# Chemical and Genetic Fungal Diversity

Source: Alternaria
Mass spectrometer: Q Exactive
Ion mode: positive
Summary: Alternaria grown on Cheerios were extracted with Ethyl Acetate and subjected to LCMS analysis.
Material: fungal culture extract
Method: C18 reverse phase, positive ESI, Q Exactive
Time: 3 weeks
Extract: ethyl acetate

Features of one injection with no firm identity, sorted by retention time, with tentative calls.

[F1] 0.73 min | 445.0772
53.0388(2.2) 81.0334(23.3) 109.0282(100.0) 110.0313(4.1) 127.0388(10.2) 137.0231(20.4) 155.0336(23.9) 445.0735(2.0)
By mass alone: 155.0336 C7H7O4+, 127.0388 C6H7O3+, 109.0282 C6H5O2+, 81.0334 C5H5O+. Formula candidates: C12H22N4O10PS+, score 0.36; C18H21O11S+, score 0.14. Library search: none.

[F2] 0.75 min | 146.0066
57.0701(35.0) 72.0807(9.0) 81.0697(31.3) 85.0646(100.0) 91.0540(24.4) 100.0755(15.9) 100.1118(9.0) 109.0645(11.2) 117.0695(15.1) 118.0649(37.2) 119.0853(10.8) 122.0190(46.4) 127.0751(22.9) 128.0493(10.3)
No confident formula. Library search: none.

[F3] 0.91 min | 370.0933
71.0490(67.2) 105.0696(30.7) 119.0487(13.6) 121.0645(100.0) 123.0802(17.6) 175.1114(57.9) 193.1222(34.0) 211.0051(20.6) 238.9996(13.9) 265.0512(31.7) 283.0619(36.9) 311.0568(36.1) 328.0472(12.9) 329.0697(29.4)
Losses from the precursor: C3H6 to 328.0472. By mass alone: 123.0802 C8H11O+, 121.0645 C8H9O+, 105.0696 C8H9+, 71.0490 C4H7O+. No confident formula. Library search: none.

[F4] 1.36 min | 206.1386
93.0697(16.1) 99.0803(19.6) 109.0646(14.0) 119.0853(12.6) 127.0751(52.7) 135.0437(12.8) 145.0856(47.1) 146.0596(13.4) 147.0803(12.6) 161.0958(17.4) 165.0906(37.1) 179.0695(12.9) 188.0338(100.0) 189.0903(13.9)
Ion C9H20NO4+, likely [M+NH4]+ of C9H16O4; structure open.

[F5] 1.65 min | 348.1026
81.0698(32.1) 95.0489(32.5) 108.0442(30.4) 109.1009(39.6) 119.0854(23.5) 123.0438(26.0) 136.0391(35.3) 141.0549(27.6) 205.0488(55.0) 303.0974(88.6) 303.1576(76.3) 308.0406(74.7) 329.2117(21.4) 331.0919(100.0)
By mass alone: 141.0549 C7H9O3+, 123.0438 C7H7O2+, 119.0854 C9H11+, 109.1009 C8H13+, 108.0442 C6H6NO+, 95.0489 C6H7O+, 81.0698 C6H9+. No confident formula. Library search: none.

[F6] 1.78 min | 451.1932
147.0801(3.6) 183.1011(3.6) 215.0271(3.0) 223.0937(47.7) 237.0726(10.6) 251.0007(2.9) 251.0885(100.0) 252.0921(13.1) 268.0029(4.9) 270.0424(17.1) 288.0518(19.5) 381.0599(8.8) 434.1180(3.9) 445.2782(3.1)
Ion C21H32NaO9+, likely [M+Na]+ of C21H32O9; structure open. Estimated probability 0.89.
Peak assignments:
- 223.0937 C10H16NaO4+
- 237.0726 C10H14NaO5+
- 251.0885 C11H16NaO5+

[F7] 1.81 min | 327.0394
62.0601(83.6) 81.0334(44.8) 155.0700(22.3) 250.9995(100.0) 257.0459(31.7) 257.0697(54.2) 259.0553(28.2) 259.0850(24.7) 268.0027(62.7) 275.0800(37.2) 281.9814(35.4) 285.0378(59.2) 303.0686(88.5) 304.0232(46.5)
Losses from the precursor: C2H7N to 281.9814. By mass alone: 155.0700 C8H11O3+, 81.0334 C5H5O+, 62.0601 C2H8NO+. No confident formula. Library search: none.

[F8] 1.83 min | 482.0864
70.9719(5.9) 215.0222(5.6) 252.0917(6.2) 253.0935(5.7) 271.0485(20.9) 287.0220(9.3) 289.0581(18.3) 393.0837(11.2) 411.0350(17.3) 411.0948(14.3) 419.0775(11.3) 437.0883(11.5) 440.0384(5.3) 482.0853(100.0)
No confident formula. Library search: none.

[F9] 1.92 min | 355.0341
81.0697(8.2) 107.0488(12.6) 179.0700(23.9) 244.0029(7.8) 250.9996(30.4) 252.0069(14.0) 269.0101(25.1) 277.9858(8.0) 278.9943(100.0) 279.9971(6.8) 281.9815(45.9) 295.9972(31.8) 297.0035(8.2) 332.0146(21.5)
By mass alone: 107.0488 C7H7O+, 81.0697 C6H9+. No confident formula. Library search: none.

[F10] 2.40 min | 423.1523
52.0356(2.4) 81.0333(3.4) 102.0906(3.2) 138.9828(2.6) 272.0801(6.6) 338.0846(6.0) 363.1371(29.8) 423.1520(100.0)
Tentative composition C18H28KN2O7+. This ion alone may not settle the call.

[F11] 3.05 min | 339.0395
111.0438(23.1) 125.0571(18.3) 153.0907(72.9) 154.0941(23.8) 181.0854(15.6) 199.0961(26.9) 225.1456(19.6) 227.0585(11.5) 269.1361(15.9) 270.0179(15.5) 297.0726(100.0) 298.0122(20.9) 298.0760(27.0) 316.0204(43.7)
By mass alone: 111.0438 C6H7O2+. No confident formula. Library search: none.

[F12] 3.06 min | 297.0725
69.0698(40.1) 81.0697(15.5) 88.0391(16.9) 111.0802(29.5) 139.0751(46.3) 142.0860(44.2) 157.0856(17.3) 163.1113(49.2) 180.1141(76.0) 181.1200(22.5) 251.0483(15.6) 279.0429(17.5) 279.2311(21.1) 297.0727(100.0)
The ion is C15H14NaO5+. This ion alone may not settle the call.

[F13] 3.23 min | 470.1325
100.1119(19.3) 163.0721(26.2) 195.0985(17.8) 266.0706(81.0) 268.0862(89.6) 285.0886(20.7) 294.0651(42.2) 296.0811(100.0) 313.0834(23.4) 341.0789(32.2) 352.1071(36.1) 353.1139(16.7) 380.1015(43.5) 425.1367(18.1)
By mass alone: 100.1119 C6H14N+. No confident formula. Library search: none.

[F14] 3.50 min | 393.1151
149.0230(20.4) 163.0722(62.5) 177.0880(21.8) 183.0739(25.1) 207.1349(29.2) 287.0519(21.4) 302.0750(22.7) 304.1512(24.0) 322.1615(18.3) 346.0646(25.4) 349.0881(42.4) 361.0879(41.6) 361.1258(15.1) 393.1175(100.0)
Formula candidates: C17H22NaO9+, score 0.40. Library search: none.

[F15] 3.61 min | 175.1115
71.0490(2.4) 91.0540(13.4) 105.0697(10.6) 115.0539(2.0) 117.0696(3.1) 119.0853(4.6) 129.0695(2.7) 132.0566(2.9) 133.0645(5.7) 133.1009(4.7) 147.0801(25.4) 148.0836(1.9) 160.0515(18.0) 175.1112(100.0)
The ion is C12H15O+. This scan alone may not settle the call. Estimated probability 0.94.
Peak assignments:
- 71.0490 C4H7O+
- 91.0540 C7H7+
- 105.0697 C8H9+
- 115.0539 C9H7+
- 117.0696 C9H9+
- 119.0853 C9H11+
- 129.0695 C10H9+
- 132.0566 C9H8O+•
- 133.0645 C9H9O+
- 133.1009 C10H13+
- 147.0801 C10H11O+
- 175.1112 C12H15O+ (precursor)

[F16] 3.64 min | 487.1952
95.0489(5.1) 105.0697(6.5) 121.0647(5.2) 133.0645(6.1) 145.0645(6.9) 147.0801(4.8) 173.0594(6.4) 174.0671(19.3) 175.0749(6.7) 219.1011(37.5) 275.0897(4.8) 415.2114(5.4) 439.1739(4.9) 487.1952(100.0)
Ion C26H31O9+, likely [M+H]+ of C26H30O9; structure open. Estimated probability 0.79.
Peak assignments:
- 95.0489 C6H7O+
- 105.0697 C8H9+
- 121.0647 C8H9O+
- 133.0645 C9H9O+
- 145.0645 C10H9O+
- 147.0801 C10H11O+
- 173.0594 C11H9O2+
- 174.0671 C11H10O2+•
- 175.0749 C11H11O2+
- 219.1011 C13H15O3+
- 415.2114 C24H31O6+
- 439.1739 C25H27O7+
- 487.1952 C26H31O9+ (precursor)

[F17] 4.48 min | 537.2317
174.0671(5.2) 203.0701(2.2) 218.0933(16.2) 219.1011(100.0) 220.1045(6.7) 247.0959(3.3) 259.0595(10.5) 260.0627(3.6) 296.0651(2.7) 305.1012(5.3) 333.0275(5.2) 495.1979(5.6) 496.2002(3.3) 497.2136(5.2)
Ion C27H37O11+, likely [M+H]+ of C27H36O11; structure open. Estimated probability 0.71.
Chance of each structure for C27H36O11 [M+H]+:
- COc1cc2c(cc1O)C(c1cc(OC)c(O)c(OC)c1)C(COC1OC(C)C(O)C(O)C1O)C(CO)C2 (0.14)
- something else (0.86)
Peak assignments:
- 218.0933 C13H14O3+•
- 219.1011 C13H15O3+
- 259.0595 C14H11O5+
- 305.1012 C16H17O6+

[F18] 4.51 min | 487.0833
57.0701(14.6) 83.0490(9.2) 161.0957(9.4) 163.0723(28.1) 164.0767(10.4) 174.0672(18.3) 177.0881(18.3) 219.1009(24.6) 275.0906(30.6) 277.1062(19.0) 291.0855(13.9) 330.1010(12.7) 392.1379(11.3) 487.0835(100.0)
Tentative composition C21H20NaO12+. This scan alone may not settle the call. Estimated probability 0.69.
Peak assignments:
- 57.0701 C4H9+
- 83.0490 C5H7O+
- 161.0957 C11H13O+
- 163.0723 C8H12NaO2+
- 174.0672 C11H10O2+•
- 177.0881 C9H14NaO2+
- 219.1009 C13H15O3+
- 275.0906 C15H15O5+
- 277.1062 C15H17O5+
- 291.0855 C15H15O6+
- 487.0835 C21H20NaO12+ (precursor)

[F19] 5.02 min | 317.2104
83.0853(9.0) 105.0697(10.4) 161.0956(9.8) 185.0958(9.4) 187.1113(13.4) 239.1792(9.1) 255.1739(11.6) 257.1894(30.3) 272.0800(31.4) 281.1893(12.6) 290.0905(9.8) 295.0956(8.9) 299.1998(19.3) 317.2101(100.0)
The ion is C20H29O3+. Estimated probability 0.99.
Peak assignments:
- 83.0853 C6H11+
- 105.0697 C8H9+
- 161.0956 C11H13O+
- 185.0958 C13H13O+
- 187.1113 C13H15O+
- 239.1792 C18H23+
- 255.1739 C18H23O+
- 257.1894 C18H25O+
- 281.1893 C20H25O+
- 299.1998 C20H27O2+
- 317.2101 C20H29O3+ (precursor)

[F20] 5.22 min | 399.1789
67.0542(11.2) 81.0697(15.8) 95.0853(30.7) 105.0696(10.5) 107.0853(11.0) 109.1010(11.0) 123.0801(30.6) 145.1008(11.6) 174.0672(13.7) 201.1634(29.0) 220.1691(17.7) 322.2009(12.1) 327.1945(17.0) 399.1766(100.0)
By mass alone: 145.1008 C11H13+, 123.0801 C8H11O+, 109.1010 C8H13+, 107.0853 C8H11+, 105.0696 C8H9+, 95.0853 C7H11+, 81.0697 C6H9+, 67.0542 C5H7+. No confident formula. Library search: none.

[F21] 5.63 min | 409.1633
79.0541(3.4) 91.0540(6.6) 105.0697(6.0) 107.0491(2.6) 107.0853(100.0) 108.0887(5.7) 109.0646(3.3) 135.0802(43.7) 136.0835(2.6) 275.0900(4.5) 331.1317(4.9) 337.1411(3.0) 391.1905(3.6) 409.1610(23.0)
Tentative composition C24H25O6+. This ion alone may not settle the call. Estimated probability 0.57.
Peak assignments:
- 91.0540 C7H7+
- 105.0697 C8H9+
- 107.0853 C8H11+
- 135.0802 C9H11O+
- 275.0900 C15H15O5+
- 331.1317 C22H19O3+
- 409.1610 C24H25O6+ (precursor)

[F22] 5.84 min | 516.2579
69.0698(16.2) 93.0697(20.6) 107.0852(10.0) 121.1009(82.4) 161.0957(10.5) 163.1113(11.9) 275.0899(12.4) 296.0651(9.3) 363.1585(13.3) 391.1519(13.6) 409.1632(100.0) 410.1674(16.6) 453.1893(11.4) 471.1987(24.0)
Tentative composition C28H38NO8+. This scan alone may not settle the call. Estimated probability 0.85.
Peak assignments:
- 69.0698 C5H9+
- 93.0697 C7H9+
- 107.0852 C8H11+
- 161.0957 C11H13O+
- 163.1113 C11H15O+
- 275.0899 C15H15O5+
- 453.1893 C26H29O7+
- 471.1987 C26H31O8+

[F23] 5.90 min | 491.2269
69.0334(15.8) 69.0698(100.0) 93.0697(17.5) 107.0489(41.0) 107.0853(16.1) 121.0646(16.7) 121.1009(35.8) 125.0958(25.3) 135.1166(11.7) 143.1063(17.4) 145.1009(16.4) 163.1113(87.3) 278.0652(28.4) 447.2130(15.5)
Tentative composition C26H35O9+. Estimated probability 0.79.
Peak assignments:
- 69.0334 C4H5O+
- 69.0698 C5H9+
- 93.0697 C7H9+
- 107.0489 C7H7O+
- 107.0853 C8H11+
- 121.0646 C8H9O+
- 125.0958 C8H13O+
- 135.1166 C10H15+
- 143.1063 C8H15O2+
- 145.1009 C11H13+
- 163.1113 C11H15O+

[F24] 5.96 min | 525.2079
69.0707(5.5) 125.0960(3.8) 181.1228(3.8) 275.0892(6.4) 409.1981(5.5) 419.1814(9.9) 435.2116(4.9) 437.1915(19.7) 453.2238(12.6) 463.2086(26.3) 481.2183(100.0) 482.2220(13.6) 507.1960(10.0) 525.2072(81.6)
Tentative composition C27H34NaO9+. Estimated probability 0.84.
Peak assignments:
- 69.0707 C5H9+
- 275.0892 C13H16NaO5+
- 409.1981 C23H30NaO5+
- 419.1814 C24H28NaO5+
- 435.2116 C25H32NaO5+
- 437.1915 C24H30NaO6+
- 453.2238 C25H34NaO6+
- 463.2086 C26H32NaO6+
- 481.2183 C26H34NaO7+
- 507.1960 C27H32NaO8+
- 525.2072 C27H34NaO9+ (precursor)

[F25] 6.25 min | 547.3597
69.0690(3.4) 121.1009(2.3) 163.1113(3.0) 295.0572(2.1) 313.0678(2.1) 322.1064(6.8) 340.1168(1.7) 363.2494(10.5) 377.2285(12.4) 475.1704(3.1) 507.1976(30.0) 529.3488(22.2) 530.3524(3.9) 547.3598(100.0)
Ion C30H52NaO7+, likely [M+Na]+ of C30H52O7; structure open. Likely class: Prenol lipids. Estimated probability 0.98.
Peak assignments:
- 69.0690 C5H9+
- 163.1113 C11H15O+
- 363.2494 C20H36NaO4+
- 377.2285 C20H34NaO5+
- 529.3488 C30H50NaO6+
- 547.3598 C30H52NaO7+ (precursor)

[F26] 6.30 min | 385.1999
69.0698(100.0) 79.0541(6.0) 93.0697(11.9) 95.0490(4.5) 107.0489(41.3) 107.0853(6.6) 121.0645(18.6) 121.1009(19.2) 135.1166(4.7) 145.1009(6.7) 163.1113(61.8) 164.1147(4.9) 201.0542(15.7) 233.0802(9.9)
Tentative composition C23H29O5+. Estimated probability 0.82.
Chance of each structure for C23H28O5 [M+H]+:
- Isorotiorin, CCC(C)C=C(C)C=CC1=CC2=CC(=O)C3(C)OC(=O)C(C(C)=O)C3C2CO1 (0.10)
- CCC(C)C=C(C)C=CC1=CC2=C(CO1)C(=O)C1(C)OC(=O)C(C(C)=O)C1C2 (0.06)
- something else (0.84)
Peak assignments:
- 69.0698 C5H9+
- 79.0541 C6H7+
- 93.0697 C7H9+
- 95.0490 C6H7O+
- 107.0489 C7H7O+
- 107.0853 C8H11+
- 121.0645 C8H9O+
- 135.1166 C10H15+
- 145.1009 C11H13+
- 163.1113 C11H15O+
- 201.0542 C12H9O3+
- 233.0802 C13H13O4+

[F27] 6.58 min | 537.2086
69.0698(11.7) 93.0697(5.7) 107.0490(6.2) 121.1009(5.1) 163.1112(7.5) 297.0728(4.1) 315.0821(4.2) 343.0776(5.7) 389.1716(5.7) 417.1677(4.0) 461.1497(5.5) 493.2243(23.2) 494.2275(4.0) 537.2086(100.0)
Tentative composition C28H34NaO9+. This ion alone may not settle the call. Estimated probability 0.50.
Peak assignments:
- 69.0698 C5H9+
- 93.0697 C7H9+
- 107.0490 C7H7O+
- 163.1112 C11H15O+
- 297.0728 C15H14NaO5+
- 315.0821 C15H16NaO6+
- 343.0776 C16H16NaO7+
- 389.1716 C23H26NaO4+
- 537.2086 C28H34NaO9+ (precursor)

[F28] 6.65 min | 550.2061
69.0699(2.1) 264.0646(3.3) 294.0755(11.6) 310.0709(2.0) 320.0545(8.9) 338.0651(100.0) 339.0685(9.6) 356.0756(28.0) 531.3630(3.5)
Formula candidates: C30H32NO9+, score 0.74. Assuming C30H32NO9+: peaks explained: 356.0756 C18H14NO7+, 338.0651 C18H12NO6+, 320.0545 C18H10NO5+, 294.0755 C17H12NO4+. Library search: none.

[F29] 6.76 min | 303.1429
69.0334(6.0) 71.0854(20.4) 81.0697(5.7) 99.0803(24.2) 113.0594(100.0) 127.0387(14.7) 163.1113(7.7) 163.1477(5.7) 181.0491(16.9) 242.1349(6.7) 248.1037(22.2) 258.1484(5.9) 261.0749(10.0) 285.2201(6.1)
The ion is C14H23O7+. This scan alone may not settle the call. Estimated probability 0.95.
Peak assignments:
- 69.0334 C4H5O+
- 71.0854 C5H11+
- 81.0697 C6H9+
- 99.0803 C6H11O+
- 113.0594 C6H9O2+
- 127.0387 C6H7O3+
- 163.1113 C11H15O+
- 163.1477 C12H19+
- 248.1037 C14H16O4+•
